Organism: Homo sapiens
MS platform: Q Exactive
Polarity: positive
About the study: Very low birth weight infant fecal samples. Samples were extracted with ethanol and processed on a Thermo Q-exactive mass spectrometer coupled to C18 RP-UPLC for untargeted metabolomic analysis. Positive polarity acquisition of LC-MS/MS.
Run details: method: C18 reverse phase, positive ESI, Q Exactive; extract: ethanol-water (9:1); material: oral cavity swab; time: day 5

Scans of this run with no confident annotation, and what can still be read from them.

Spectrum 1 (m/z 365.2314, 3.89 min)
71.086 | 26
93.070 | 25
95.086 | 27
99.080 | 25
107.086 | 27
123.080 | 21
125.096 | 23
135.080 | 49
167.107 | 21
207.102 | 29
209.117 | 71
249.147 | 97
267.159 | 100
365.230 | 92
Composition C21H33O5+; not identified further. This scan alone may not settle the call.
Assigned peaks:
71.086 = C5H11+
93.070 = C7H9+
95.086 = C7H11+
99.080 = C6H11O+
107.086 = C8H11+
167.107 = C10H15O2+
207.102 = C12H15O3+
209.117 = C12H17O3+
267.159 = C15H23O4+ (loss of C6H10O)
365.230 = C21H33O5+ (precursor)

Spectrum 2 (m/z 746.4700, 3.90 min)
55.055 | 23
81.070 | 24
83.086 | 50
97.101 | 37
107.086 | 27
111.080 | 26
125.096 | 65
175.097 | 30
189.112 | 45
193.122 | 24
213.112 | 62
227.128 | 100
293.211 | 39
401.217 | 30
Low-mass fragments fit 111.080 C7H11O+, 107.086 C8H11+, 97.101 C7H13+, 83.086 C6H11+, 81.070 C6H9+, 55.055 C4H7+. Candidate ion formulas, none certain: C38H68NO13+ 0.22.

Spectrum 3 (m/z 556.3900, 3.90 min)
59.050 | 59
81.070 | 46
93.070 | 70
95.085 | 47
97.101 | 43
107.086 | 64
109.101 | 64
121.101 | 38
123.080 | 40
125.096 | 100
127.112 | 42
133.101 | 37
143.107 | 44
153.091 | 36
Low-mass fragments fit 143.107 C8H15O2+, 127.112 C8H15O+, 109.101 C8H13+, 107.086 C8H11+, 97.101 C7H13+, 95.085 C7H11+, 93.070 C7H9+, 81.070 C6H9+, 59.050 C3H7O+. Candidate ion formulas, none certain: C36H50N3O2+ 0.13.

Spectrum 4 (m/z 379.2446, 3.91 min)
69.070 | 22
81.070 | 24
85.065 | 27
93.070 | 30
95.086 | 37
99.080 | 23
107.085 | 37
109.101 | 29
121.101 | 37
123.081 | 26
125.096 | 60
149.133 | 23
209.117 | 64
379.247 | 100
Low-mass fragments fit 149.133 C11H17+, 109.101 C8H13+, 107.085 C8H11+, 99.080 C6H11O+, 95.086 C7H11+, 93.070 C7H9+, 85.065 C5H9O+, 81.070 C6H9+, 69.070 C5H9+. Candidate ion formulas, none certain: C17H35N2O7+ 0.38; C20H36NaO5+ 0.12.

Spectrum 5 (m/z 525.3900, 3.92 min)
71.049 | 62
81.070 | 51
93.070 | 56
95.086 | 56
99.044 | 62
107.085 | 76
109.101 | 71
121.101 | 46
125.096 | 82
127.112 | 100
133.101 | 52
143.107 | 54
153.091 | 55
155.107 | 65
Low-mass fragments fit 127.112 C8H15O+, 109.101 C8H13+, 107.085 C8H11+, 95.086 C7H11+, 93.070 C7H9+, 81.070 C6H9+, 71.049 C4H7O+. Candidate ion formulas, none certain: C27H58O7P+ 0.12.

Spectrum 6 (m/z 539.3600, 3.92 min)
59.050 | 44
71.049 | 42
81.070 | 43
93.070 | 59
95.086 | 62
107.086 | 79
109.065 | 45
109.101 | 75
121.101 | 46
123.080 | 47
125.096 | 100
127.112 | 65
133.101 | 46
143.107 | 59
Tentative composition C30H51O8+.
Assigned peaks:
59.050 = C3H7O+
71.049 = C4H7O+
81.070 = C6H9+
93.070 = C7H9+
95.086 = C7H11+
107.086 = C8H11+
109.065 = C7H9O+
109.101 = C8H13+
127.112 = C8H15O+
143.107 = C8H15O2+

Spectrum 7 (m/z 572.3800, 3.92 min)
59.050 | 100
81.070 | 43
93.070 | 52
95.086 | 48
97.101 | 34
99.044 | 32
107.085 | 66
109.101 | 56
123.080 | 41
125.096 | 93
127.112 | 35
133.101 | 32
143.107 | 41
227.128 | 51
C30H54NO9+; most likely C30H50O9 as [M+NH4]+. No structure assigned. This scan alone may not settle the call.
Assigned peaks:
59.050 = C3H7O+
81.070 = C6H9+
93.070 = C7H9+
95.086 = C7H11+
97.101 = C7H13+
99.044 = C5H7O2+
107.085 = C8H11+
109.101 = C8H13+
127.112 = C8H15O+
143.107 = C8H15O2+
227.128 = C12H19O4+

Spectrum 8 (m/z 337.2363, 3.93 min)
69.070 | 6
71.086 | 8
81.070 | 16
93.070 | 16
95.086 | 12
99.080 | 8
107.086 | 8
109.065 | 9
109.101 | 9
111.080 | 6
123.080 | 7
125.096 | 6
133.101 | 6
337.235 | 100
Tentatively the lipid FA 18:1;O2 (C18H34O4, [M+Na]+).
Assigned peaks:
69.070 = C5H9+
71.086 = C5H11+
81.070 = C6H9+
93.070 = C7H9+
95.086 = C7H11+
99.080 = C6H11O+
107.086 = C8H11+
109.065 = C7H9O+
109.101 = C8H13+
111.080 = C7H11O+
337.235 = C18H34NaO4+ (precursor)

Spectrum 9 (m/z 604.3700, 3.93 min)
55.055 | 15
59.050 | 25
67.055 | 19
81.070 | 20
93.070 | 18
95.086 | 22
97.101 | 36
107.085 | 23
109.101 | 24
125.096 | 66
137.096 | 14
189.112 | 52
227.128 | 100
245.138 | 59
Tentative composition C30H54NO11+.
Assigned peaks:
55.055 = C4H7+
59.050 = C3H7O+
67.055 = C5H7+
81.070 = C6H9+
93.070 = C7H9+
95.086 = C7H11+
97.101 = C7H13+
107.085 = C8H11+
109.101 = C8H13+
137.096 = C9H13O+
189.112 = C9H17O4+
227.128 = C12H19O4+
245.138 = C12H21O5+

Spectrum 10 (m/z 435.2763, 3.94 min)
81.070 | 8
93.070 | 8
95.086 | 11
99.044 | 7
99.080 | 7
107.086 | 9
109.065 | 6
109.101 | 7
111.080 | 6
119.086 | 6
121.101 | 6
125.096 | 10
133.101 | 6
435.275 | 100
Tentative composition C25H39O6+. This ion alone may not settle the call.
Assigned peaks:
81.070 = C6H9+
93.070 = C7H9+
95.086 = C7H11+
99.044 = C5H7O2+
99.080 = C6H11O+
107.086 = C8H11+
109.065 = C7H9O+
109.101 = C8H13+
111.080 = C7H11O+
119.086 = C9H11+
435.275 = C25H39O6+ (precursor)

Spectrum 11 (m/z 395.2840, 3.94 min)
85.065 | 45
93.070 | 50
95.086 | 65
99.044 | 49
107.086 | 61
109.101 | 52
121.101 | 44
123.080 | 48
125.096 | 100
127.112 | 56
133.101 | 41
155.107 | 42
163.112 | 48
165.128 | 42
Low-mass fragments fit 165.128 C11H17O+, 163.112 C11H15O+, 109.101 C8H13+, 107.086 C8H11+, 99.044 C5H7O2+, 95.086 C7H11+, 93.070 C7H9+, 85.065 C5H9O+.

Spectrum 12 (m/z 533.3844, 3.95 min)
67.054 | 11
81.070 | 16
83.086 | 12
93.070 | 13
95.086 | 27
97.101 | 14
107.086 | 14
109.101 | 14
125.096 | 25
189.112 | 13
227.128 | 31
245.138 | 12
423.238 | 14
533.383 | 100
Tentative composition C32H53O6+. This ion alone may not settle the call.
Assigned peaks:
67.054 = C5H7+
81.070 = C6H9+
83.086 = C6H11+
93.070 = C7H9+
95.086 = C7H11+
97.101 = C7H13+
107.086 = C8H11+
109.101 = C8H13+
189.112 = C9H17O4+
227.128 = C12H19O4+
245.138 = C12H21O5+
533.383 = C32H53O6+ (precursor)

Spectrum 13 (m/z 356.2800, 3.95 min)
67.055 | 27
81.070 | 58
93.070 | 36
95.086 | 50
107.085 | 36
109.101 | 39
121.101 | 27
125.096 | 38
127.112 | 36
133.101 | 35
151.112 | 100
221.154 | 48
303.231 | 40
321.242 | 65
C20H38NO4+; most likely C20H34O4 as [M+NH4]+. No structure assigned.
Assigned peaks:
67.055 = C5H7+
81.070 = C6H9+
93.070 = C7H9+
95.086 = C7H11+
107.085 = C8H11+
109.101 = C8H13+
127.112 = C8H15O+
151.112 = C10H15O+
303.231 = C20H31O2+ (loss of 2 H2O + NH3)
321.242 = C20H33O3+ (loss of H2O + NH3)

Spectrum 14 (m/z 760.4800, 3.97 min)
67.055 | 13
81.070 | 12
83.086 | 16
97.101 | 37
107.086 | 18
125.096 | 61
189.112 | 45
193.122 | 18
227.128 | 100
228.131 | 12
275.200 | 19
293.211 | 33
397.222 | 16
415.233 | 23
C39H70NO13+; most likely C39H66O13 as [M+NH4]+. No structure assigned.
Assigned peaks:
67.055 = C5H7+
81.070 = C6H9+
83.086 = C6H11+
97.101 = C7H13+
107.086 = C8H11+
189.112 = C9H17O4+
193.122 = C12H17O2+
227.128 = C12H19O4+
275.200 = C18H27O2+
293.211 = C18H29O3+
397.222 = C21H33O7+
415.233 = C21H35O8+

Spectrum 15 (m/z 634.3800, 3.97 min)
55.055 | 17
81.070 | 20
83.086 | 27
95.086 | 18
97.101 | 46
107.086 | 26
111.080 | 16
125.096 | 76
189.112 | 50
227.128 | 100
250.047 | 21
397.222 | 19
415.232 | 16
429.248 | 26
C31H56NO12+; most likely C31H52O12 as [M+NH4]+. No structure assigned.
Assigned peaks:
55.055 = C4H7+
81.070 = C6H9+
83.086 = C6H11+
95.086 = C7H11+
97.101 = C7H13+
107.086 = C8H11+
111.080 = C7H11O+
189.112 = C9H17O4+
227.128 = C12H19O4+
250.047 = C12H10O6+•
397.222 = C21H33O7+
415.232 = C21H35O8+
429.248 = C22H37O8+

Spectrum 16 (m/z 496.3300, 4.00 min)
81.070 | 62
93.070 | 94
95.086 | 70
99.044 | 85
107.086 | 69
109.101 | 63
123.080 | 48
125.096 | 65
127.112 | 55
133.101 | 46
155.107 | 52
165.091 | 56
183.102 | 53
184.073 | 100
Low-mass fragments fit 127.112 C8H15O+, 109.101 C8H13+, 107.086 C8H11+, 99.044 C5H7O2+, 95.086 C7H11+, 93.070 C7H9+, 81.070 C6H9+. Candidate ion formulas, none certain: C24H50NO7S+ 0.15.

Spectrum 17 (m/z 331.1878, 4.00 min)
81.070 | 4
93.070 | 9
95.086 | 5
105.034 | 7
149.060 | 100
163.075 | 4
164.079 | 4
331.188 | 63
[M+Na]+ of C18H28O4; best candidate, uncertain: 2-(2-heptoxyethoxy)ethyl benzoate, CCCCCCCOCCOCCOC(=O)c1ccccc1.
Assigned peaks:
81.070 = C6H9+
93.070 = C7H9+
95.086 = C7H11+
105.034 = C7H5O+
149.060 = C9H9O2+
163.075 = C10H11O2+
331.188 = C18H28NaO4+ (precursor)
Chance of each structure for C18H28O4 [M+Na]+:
2-(2-heptoxyethoxy)ethyl benzoate, CCCCCCCOCCOCCOC(=O)c1ccccc1, p=0.63
other, p=0.37

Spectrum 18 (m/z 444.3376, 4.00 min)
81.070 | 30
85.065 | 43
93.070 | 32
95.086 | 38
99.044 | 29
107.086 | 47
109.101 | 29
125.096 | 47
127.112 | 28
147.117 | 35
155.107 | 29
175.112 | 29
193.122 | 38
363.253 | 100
Low-mass fragments fit 155.107 C9H15O2+, 147.117 C11H15+, 127.112 C8H15O+, 109.101 C8H13+, 107.086 C8H11+, 99.044 C5H7O2+, 95.086 C7H11+, 93.070 C7H9+, 85.065 C5H9O+, 81.070 C6H9+.

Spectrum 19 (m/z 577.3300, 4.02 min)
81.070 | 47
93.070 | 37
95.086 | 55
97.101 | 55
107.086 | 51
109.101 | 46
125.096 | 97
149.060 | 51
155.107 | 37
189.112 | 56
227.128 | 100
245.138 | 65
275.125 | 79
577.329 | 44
Low-mass fragments fit 109.101 C8H13+, 107.086 C8H11+, 97.101 C7H13+, 95.086 C7H11+, 93.070 C7H9+, 81.070 C6H9+. Candidate ion formulas, none certain: C31H49N2O6S+ 0.22.

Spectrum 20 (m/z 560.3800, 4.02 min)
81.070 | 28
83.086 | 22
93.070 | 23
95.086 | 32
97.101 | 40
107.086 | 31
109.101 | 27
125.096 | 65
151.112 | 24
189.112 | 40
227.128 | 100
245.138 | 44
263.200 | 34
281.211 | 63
Tentative composition C29H54NO9+. This scan alone may not settle the call.
Assigned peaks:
81.070 = C6H9+
83.086 = C6H11+
93.070 = C7H9+
95.086 = C7H11+
97.101 = C7H13+
107.086 = C8H11+
109.101 = C8H13+
151.112 = C10H15O+
189.112 = C9H17O4+
227.128 = C12H19O4+
245.138 = C12H21O5+
263.200 = C17H27O2+
281.211 = C17H29O3+

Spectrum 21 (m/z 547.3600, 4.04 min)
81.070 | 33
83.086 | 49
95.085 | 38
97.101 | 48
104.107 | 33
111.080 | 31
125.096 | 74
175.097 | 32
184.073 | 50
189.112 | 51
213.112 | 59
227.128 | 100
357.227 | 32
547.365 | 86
Low-mass fragments fit 104.107 C5H14NO+, 97.101 C7H13+, 95.085 C7H11+, 83.086 C6H11+, 81.070 C6H9+. Candidate ion formulas, none certain: C27H51N2O9+ 0.27.

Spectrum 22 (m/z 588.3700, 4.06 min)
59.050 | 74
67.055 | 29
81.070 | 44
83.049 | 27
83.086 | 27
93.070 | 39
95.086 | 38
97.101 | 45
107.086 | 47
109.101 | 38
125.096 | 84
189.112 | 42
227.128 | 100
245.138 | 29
C30H54NO10+; most likely C30H50O10 as [M+NH4]+. No structure assigned.
Assigned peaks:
59.050 = C3H7O+
67.055 = C5H7+
81.070 = C6H9+
83.049 = C5H7O+
83.086 = C6H11+
93.070 = C7H9+
95.086 = C7H11+
97.101 = C7H13+
107.086 = C8H11+
109.101 = C8H13+
189.112 = C9H17O4+
227.128 = C12H19O4+
245.138 = C12H21O5+

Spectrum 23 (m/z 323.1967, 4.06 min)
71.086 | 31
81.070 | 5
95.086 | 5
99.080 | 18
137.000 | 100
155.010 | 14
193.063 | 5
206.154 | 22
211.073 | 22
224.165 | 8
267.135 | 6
Low-mass fragments fit 99.080 C6H11O+, 81.070 C6H9+, 71.086 C5H11+.

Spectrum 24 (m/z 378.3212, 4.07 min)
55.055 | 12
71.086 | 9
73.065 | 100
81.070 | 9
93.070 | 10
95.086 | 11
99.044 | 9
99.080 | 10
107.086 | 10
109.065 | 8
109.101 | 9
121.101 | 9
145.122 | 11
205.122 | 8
Tentative composition C20H44NO5+.
Assigned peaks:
55.055 = C4H7+
71.086 = C5H11+
73.065 = C4H9O+
81.070 = C6H9+
93.070 = C7H9+
95.086 = C7H11+
99.044 = C5H7O2+
99.080 = C6H11O+
107.086 = C8H11+
109.065 = C7H9O+
109.101 = C8H13+
145.122 = C8H17O2+

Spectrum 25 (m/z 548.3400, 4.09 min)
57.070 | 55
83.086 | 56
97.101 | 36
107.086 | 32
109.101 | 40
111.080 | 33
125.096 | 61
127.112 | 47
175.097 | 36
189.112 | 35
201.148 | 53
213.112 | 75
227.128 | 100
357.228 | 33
Tentatively CCCCCCCC(=O)OCC(COC(=O)CCC(=O)OC(C)CC(=O)O)OC(=O)CCCCCCC or a related isomer (C27H46O10, [M+NH4]+).
Assigned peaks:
57.070 = C4H9+
83.086 = C6H11+
97.101 = C7H13+
107.086 = C8H11+
109.101 = C8H13+
111.080 = C7H11O+
127.112 = C8H15O+
175.097 = C8H15O4+
189.112 = C9H17O4+
201.148 = C11H21O3+
213.112 = C11H17O4+
227.128 = C12H19O4+
357.228 = C19H33O6+

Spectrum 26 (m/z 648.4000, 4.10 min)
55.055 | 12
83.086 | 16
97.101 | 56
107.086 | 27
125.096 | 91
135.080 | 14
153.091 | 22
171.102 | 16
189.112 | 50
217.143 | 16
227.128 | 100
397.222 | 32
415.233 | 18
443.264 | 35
Low-mass fragments fit 171.102 C9H15O3+, 107.086 C8H11+, 97.101 C7H13+, 83.086 C6H11+, 55.055 C4H7+.

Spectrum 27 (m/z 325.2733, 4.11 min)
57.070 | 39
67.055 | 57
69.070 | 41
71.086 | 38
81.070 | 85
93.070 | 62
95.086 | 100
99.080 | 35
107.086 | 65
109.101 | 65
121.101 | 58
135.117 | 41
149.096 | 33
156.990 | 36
Tentatively the lipid FA 18:2;O ethyl ester (C20H36O3, [M+H]+).
Assigned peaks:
57.070 = C4H9+
67.055 = C5H7+
69.070 = C5H9+
71.086 = C5H11+
81.070 = C6H9+
93.070 = C7H9+
95.086 = C7H11+
99.080 = C6H11O+
107.086 = C8H11+
109.101 = C8H13+
135.117 = C10H15+

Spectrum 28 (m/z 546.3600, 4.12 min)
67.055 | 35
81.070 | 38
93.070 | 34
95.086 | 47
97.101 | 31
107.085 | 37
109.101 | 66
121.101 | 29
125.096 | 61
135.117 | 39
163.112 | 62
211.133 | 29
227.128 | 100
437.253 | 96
Low-mass fragments fit 163.112 C11H15O+, 135.117 C10H15+, 109.101 C8H13+, 107.085 C8H11+, 97.101 C7H13+, 95.086 C7H11+, 93.070 C7H9+, 81.070 C6H9+, 67.055 C5H7+.

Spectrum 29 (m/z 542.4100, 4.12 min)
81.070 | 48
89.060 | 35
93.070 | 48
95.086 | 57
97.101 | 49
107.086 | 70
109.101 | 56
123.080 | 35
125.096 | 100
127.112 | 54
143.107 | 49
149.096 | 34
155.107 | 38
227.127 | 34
Low-mass fragments fit 143.107 C8H15O2+, 109.101 C8H13+, 107.086 C8H11+, 97.101 C7H13+, 95.086 C7H11+, 93.070 C7H9+, 89.060 C4H9O2+, 81.070 C6H9+.
